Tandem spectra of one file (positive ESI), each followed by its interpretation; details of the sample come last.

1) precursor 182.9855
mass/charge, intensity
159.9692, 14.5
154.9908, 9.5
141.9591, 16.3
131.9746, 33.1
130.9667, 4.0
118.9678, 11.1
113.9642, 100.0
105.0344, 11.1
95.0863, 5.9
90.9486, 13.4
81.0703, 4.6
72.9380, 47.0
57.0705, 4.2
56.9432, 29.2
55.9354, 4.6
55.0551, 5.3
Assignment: Reads as inorganic or metal-containing ion. It comes off at 7.5 min.

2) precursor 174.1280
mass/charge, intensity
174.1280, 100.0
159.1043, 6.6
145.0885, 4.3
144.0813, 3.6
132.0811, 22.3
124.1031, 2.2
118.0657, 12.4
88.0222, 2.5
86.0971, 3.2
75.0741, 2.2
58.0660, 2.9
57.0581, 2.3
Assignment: [M+H]+ of C12H15N, probably 2,2,4-Trimethyl-1,2-dihydroquinoline, CC1=CC(C)(C)Nc2ccccc21. It comes off at 7.6 min.
Peaks:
- 174.1280 C12H16N+ (precursor)
- 159.1043 C11H13N+•
- 145.0885 C10H11N+•
- 144.0813 C10H10N+ (C2H6 lost)
- 132.0811 C9H10N+ (C3H6 lost)
- 118.0657 C8H8N+ (C4H8 lost)
- 86.0971 C5H12N+ (C7H4 lost)
- 58.0660 C3H8N+
Ranked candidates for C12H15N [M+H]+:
- 2,2,4-Trimethyl-1,2-dihydroquinoline, CC1=CC(C)(C)Nc2ccccc21 (0.80)
- not listed (0.20)

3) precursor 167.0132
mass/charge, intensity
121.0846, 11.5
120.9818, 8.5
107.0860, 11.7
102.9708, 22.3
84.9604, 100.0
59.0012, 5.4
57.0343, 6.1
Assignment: Reads as inorganic or metal-containing ion. It comes off at 7.6 min.

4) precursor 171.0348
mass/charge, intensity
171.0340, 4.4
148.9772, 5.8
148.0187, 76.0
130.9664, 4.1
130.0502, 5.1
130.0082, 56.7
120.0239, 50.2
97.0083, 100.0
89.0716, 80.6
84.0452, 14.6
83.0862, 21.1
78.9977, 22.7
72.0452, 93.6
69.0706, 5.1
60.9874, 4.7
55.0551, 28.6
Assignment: Fragments with one fitting formula: 84.0452 C4H6NO+, 55.0551 C4H7+. It comes off at 7.6 min.

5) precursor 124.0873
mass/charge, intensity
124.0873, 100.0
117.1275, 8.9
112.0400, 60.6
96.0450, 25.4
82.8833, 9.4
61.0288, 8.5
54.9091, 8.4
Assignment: No confident match or formula. It comes off at 7.6 min.

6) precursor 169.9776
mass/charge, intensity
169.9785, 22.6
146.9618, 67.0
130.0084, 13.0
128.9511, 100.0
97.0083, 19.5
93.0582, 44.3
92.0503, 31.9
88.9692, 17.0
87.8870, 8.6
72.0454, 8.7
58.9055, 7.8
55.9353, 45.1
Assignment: Reads as inorganic or metal-containing ion. It comes off at 7.6 min.

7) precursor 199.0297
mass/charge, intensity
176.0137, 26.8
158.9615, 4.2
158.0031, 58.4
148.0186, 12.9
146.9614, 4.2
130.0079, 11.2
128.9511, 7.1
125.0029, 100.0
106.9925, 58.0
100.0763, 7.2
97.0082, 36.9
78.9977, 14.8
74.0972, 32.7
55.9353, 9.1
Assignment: Unassigned. It comes off at 7.6 min.

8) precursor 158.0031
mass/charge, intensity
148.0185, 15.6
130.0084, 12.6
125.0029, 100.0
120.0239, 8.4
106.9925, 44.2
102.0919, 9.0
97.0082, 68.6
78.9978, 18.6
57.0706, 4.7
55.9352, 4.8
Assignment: Losses from the precursor: CO to 130.0084. It comes off at 7.6 min.

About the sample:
Organism: Mus musculus domesticus
Instrument: Q Exactive
Study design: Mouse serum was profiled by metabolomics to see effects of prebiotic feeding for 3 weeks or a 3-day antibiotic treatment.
Material: serum
Study: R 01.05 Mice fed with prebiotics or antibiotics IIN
Keywords: Mice serum, antibiotics, prebiotics
